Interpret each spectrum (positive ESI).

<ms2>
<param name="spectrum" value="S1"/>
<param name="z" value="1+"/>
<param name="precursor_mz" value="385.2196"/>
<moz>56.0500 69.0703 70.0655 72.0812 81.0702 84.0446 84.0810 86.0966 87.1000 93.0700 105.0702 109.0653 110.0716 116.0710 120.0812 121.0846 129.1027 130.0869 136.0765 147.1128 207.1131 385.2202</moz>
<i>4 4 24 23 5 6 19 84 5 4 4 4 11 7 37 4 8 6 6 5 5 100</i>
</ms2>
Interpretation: Small ions: 120.0812 C8H10N+, 86.0966 C5H12N+, 70.0655 C4H8N+. Often a marker: 120.0812 (phenylalanine immonium), 86.0966 (leucine or isoleucine immonium), 70.0655 (proline immonium); isomers are possible. Formula candidates: C16H29N6O5+ (97% of fragment height). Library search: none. Eluted at 2.6 min.

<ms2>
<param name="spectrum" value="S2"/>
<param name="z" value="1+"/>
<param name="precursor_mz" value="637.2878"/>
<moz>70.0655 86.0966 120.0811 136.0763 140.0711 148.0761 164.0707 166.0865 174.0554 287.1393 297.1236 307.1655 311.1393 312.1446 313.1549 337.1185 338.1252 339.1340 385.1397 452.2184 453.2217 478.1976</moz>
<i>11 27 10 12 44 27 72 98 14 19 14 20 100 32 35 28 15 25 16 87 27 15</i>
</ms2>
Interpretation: Peaks explained: 311.1393 C18H19N2O3+, 166.0865 C9H12NO2+. Ion formula probably C33H41N4O9+. Estimated probability 0.74. Eluted at 2.6 min.

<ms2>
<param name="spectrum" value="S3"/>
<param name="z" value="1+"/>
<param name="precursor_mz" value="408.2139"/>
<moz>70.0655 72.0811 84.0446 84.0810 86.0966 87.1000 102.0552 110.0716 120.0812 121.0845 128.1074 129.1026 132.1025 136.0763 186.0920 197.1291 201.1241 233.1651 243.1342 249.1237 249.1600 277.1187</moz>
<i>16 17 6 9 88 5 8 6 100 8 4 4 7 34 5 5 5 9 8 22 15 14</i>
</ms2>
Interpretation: C20H30N3O6+; most likely C20H29N3O6 as [M+H]+. No structure assigned. Estimated probability 0.96. Eluted at 2.6 min.
Chance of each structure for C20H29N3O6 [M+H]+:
Glu-Leu-Phe, CC(C)CC(NC(=O)C(N)CCC(=O)O)C(=O)NC(Cc1ccccc1)C(=O)O, p=0.08
Glu-Ile-Phe, CCC(C)C(NC(=O)C(N)CCC(=O)O)C(=O)NC(Cc1ccccc1)C(=O)O, p=0.03
something else, p=0.89

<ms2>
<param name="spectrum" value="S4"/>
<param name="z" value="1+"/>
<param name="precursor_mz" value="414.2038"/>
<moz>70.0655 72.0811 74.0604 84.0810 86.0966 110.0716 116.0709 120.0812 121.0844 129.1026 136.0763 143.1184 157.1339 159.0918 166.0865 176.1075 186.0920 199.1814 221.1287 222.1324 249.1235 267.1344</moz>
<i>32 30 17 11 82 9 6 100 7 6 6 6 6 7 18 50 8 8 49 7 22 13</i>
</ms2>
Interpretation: [M+H]+ of C22H27N3O5; a weak lead is Phe-Thr-Phe, CC(O)C(NC(=O)C(N)Cc1ccccc1)C(=O)NC(Cc1ccccc1)C(=O)O or something close to it. Class: Polypeptides. Estimated probability 0.52. Eluted at 2.6 min.
Chance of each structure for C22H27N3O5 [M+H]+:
Phe-Thr-Phe, CC(O)C(NC(=O)C(N)Cc1ccccc1)C(=O)NC(Cc1ccccc1)C(=O)O, p=0.11
Thr-Phe-Phe, CC(O)C(N)C(=O)NC(Cc1ccccc1)C(=O)NC(Cc1ccccc1)C(=O)O, p=0.03
something else, p=0.86

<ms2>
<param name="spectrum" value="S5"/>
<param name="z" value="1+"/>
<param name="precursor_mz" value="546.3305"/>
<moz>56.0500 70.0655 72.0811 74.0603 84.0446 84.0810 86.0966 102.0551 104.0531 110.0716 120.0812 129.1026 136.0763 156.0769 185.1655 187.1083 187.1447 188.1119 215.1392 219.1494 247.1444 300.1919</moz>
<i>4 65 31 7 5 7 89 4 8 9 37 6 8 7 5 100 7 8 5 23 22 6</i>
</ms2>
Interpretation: C28H44N5O6+; most likely C28H43N5O6 as [M+H]+. No structure assigned. Estimated probability 0.86. Eluted at 2.6 min.

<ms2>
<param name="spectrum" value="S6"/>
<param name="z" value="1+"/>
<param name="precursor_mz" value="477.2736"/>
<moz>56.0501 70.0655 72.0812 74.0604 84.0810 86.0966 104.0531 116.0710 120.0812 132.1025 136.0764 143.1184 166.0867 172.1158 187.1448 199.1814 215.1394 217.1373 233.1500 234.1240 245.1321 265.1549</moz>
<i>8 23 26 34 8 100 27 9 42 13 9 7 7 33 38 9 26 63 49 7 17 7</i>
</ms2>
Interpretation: [M+H]+ of C21H40N4O6S; a weak lead is CCC(C)C(NC(=O)C(N)CCSC)C(=O)NC(C(=O)NC(CC(C)C)C(=O)O)C(C)O or something close to it. Estimated probability 0.52. Eluted at 2.6 min.

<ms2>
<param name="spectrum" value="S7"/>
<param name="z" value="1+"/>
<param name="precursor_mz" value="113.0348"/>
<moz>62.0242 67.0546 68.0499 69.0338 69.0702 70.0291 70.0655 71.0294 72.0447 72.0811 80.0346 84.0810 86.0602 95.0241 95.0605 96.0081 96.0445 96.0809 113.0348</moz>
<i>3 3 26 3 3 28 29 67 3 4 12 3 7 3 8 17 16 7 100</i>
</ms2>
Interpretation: Precursor loses NH3 to 96.0081, HNCO to 70.0291. The ion is C4H5N2O2+. Eluted at 2.6 min.

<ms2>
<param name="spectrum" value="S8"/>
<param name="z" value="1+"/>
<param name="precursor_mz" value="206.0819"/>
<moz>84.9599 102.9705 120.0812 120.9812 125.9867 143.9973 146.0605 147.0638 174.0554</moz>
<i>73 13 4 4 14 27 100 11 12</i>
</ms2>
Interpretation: Likely calcium adduct ion: CaC5H16N3O3+. Estimated probability 0.82. Eluted at 2.7 min.

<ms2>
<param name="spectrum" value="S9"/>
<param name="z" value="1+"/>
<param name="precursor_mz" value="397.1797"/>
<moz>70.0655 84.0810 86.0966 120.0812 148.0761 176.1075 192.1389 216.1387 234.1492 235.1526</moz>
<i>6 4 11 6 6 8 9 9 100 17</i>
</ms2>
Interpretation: Ion formula probably C19H29N2O5S+. This scan alone may not settle the call. Estimated probability 0.79. Eluted at 2.7 min.

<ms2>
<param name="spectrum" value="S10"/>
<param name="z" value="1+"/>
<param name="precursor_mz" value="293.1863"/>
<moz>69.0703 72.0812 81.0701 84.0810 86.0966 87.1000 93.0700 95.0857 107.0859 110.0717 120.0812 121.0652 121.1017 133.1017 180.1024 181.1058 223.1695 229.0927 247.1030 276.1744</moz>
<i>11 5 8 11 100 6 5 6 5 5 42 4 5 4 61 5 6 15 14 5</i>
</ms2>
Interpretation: [M+H]+ of C16H24N2O3; a weak lead is COC(=O)C(Cc1ccccc1)NC(=O)C(N)CC(C)C or something close to it. Estimated probability 0.62. Eluted at 2.7 min.
Chance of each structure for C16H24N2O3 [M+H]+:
COC(=O)C(Cc1ccccc1)NC(=O)C(N)CC(C)C, p=0.62
something else, p=0.38

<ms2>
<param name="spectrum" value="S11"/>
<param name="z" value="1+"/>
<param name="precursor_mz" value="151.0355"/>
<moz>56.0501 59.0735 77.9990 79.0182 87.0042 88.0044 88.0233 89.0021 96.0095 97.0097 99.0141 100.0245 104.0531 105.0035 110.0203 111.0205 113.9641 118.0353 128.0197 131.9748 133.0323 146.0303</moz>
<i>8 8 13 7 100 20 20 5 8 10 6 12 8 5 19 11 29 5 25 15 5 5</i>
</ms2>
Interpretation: Likely magnesium adduct ion: MgC5H7N2O2+. Estimated probability 0.64. Eluted at 2.7 min.

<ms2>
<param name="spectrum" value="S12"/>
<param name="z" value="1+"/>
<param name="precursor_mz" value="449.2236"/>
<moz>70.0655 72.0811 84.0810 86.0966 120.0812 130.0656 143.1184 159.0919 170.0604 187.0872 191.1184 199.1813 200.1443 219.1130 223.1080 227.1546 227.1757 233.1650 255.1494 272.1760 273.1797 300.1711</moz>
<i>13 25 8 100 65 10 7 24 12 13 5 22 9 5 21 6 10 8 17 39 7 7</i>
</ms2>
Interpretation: [M+H]+ of C22H32N4O4S; a weak lead is CSCCC(NC(=O)C(Cc1c[nH]c2ccccc12)NC(=O)C(N)CC(C)C)C(=O)O or something close to it. Estimated probability 0.52. Eluted at 2.8 min.

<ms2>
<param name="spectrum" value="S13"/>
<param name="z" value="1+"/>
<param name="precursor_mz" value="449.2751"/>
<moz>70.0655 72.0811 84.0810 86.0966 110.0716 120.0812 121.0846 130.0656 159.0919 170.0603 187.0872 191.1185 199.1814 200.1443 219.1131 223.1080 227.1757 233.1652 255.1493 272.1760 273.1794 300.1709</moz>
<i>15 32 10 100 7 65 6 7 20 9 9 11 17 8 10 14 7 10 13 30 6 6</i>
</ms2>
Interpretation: Assigned ions: 272.1760 C16H22N3O+, 120.0812 C8H10N+, 86.0966 C5H12N+, 72.0811 C4H10N+. C23H37N4O5+; most likely C23H36N4O5 as [M+H]+. No structure assigned. Estimated probability 0.85. Eluted at 2.8 min.

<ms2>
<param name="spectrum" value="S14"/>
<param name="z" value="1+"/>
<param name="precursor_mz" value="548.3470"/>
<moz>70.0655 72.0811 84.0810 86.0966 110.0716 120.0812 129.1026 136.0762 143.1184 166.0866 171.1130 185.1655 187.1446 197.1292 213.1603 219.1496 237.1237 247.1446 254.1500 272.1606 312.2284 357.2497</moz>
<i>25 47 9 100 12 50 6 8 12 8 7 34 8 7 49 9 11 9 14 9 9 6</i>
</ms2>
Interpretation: Main product ions: 213.1603 C11H21N2O2+, 120.0812 C8H10N+, 86.0966 C5H12N+, 72.0811 C4H10N+. C28H46N5O6+; most likely C28H45N5O6 as [M+H]+. No structure assigned. Estimated probability 0.85. Eluted at 2.8 min.

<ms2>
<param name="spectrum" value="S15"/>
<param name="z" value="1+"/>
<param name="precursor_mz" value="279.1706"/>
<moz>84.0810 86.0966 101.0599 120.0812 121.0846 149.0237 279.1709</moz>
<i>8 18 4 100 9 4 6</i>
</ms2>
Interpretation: Fragments: 149.0237 C8H5O3+, 120.0812 C8H10N+, 101.0599 C5H9O2+, 86.0966 C5H12N+, 84.0810 C5H10N+. [M+H]+ of C15H22N2O3; a weak lead is H-Leu-Phe-OH, CC(C)CC(N)C(=O)NC(Cc1ccccc1)C(=O)O or something close to it. Estimated probability 0.65. Eluted at 2.8 min.
Chance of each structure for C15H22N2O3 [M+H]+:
H-Leu-Phe-OH, CC(C)CC(N)C(=O)NC(Cc1ccccc1)C(=O)O, p=0.30
Phenylalanylisoleucine, CCC(C)C(NC(=O)C(N)Cc1ccccc1)C(=O)O, p=0.11
H-Ile-Phe, CCC(C)C(N)C(=O)NC(Cc1ccccc1)C(=O)O, p=0.08
H-Phe-Leu-OH, CC(C)CC(NC(=O)C(N)Cc1ccccc1)C(=O)O, p=0.03
something else, p=0.48

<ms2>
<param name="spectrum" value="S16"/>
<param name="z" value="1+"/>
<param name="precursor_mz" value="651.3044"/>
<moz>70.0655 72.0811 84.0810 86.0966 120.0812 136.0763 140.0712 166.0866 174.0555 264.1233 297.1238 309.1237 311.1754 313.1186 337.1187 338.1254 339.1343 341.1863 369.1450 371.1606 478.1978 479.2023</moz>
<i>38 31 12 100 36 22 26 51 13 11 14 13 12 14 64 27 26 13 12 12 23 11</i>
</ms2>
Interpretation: Assigned ions: 337.1187 C19H17N2O4+, 86.0966 C5H12N+. C34H43N4O9+; most likely C34H42N4O9 as [M+H]+. No structure assigned. Estimated probability 0.83. Eluted at 2.8 min.

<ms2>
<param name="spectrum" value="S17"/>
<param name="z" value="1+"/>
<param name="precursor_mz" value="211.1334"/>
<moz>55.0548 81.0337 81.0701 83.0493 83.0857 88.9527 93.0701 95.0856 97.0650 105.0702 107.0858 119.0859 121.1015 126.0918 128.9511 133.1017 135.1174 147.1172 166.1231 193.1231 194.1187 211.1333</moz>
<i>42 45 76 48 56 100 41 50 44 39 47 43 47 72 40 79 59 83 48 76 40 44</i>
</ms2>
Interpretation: Precursor loses H2O to 193.1231, CH2O2 + H2O to 147.1172. Small ions: 147.1172 C11H15+, 133.1017 C10H13+, 81.0701 C6H9+. Formula: undetermined. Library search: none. Eluted at 2.8 min.

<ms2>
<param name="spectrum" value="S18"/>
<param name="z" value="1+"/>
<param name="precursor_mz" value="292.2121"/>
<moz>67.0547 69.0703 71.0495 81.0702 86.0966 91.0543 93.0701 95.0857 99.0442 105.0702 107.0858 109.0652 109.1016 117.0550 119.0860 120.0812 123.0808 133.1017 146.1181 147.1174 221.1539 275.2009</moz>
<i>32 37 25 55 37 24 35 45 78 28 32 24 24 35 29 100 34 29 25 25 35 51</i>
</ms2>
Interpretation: The ion is C14H30NO5+. This scan alone may not settle the call. Estimated probability 0.98. Eluted at 2.9 min.

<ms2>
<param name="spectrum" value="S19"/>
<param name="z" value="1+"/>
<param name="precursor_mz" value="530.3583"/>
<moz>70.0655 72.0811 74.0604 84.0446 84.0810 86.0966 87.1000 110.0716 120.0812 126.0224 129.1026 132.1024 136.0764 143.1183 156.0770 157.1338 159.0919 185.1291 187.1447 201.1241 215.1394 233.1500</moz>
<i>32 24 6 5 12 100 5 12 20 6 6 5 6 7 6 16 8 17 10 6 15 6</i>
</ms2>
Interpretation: Small ions: 86.0966 C5H12N+, 72.0811 C4H10N+, 70.0655 C4H8N+. Often a marker: 86.0966 (leucine or isoleucine immonium), 70.0655 (proline immonium); isomers are possible. Formula candidates: C30H48N3O5+ (97% of fragment height). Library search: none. Eluted at 2.9 min.

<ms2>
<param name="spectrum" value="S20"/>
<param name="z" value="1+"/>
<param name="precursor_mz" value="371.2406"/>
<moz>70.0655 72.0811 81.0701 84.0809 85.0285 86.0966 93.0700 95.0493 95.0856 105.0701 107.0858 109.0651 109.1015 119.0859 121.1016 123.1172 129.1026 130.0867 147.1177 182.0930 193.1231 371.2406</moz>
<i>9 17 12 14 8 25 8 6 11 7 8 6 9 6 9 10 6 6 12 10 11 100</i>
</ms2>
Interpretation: Ion formula probably C16H31N6O4+. The call may need more than this one scan. Estimated probability 0.56. Eluted at 2.9 min.

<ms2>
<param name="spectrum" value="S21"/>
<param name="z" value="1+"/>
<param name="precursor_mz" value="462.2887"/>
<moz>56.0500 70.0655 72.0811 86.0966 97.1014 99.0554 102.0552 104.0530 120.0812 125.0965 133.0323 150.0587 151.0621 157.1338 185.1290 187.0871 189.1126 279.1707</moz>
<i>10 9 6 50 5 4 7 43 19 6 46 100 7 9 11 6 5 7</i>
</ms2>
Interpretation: Ion formula probably C23H44NO6S+. This scan alone may not settle the call. Estimated probability 0.70. Eluted at 2.9 min.

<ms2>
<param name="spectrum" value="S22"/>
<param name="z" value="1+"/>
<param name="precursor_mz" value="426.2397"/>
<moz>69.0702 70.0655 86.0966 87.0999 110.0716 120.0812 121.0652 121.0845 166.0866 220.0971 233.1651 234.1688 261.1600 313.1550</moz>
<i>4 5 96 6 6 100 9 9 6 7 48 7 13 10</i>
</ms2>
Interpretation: Peaks explained: 261.1600 C15H21N2O2+, 233.1651 C14H21N2O+, 120.0812 C8H10N+, 86.0966 C5H12N+. [M+H]+ of C24H31N3O4; a weak lead is Leu-Phe-Phe, CC(C)CC(N)C(=O)NC(Cc1ccccc1)C(=O)NC(Cc1ccccc1)C(=O)O or something close to it. Class: Polypeptides. Estimated probability 0.52. Eluted at 2.9 min.
Chance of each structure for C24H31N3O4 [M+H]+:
Phe-Leu-Phe, CC(C)CC(NC(=O)C(N)Cc1ccccc1)C(=O)NC(Cc1ccccc1)C(=O)O, p=0.25
Leu-Phe-Phe, CC(C)CC(N)C(=O)NC(Cc1ccccc1)C(=O)NC(Cc1ccccc1)C(=O)O, p=0.14
Phe-Phe-Leu, CC(C)CC(NC(=O)C(Cc1ccccc1)NC(=O)C(N)Cc1ccccc1)C(=O)O, p=0.04
Phe-Ile-Phe, CCC(C)C(NC(=O)C(N)Cc1ccccc1)C(=O)NC(Cc1ccccc1)C(=O)O, p=0.03
something else, p=0.54

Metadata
Source: Mus musculus
MS platform: Q-Exactive
Preparation in this study: Fecal extracts analysed on Vanquish UHPLC with Q Exactive MS, Kinetex C18 column (50x2 mm, 1.7 um); features detected with MZmine 4.2 and feature-based molecular networking.
Study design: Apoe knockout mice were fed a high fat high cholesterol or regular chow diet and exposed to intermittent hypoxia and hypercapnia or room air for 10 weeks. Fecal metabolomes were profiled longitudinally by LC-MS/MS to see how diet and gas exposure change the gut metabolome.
Material: feces
Genotype: Apoe knockout
Data set: ApoEKO IHC mousegut
MassIVE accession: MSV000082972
